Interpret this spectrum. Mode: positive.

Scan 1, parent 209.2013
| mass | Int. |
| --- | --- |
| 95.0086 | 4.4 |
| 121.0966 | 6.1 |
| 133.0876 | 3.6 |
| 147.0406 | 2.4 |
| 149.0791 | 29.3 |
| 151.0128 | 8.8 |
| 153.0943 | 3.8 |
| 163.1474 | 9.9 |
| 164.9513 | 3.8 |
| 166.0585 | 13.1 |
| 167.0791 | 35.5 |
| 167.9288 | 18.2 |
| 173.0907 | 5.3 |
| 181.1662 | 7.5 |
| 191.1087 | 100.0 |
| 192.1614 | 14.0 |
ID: Low-mass fragments fit 163.1474 C12H19+. No formula scored well. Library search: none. Retention time: 33.5 min.

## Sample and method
Sample origin: Homo sapiens
MS platform: LTQ Orbitrap Velos
Run details: treatment: mock infection (no virus); time: 48 h; material: primary lung fibroblasts; method: lipidomics LC-MS/MS, positive mode, HSS T3, LTQ Orbitrap Velos
Data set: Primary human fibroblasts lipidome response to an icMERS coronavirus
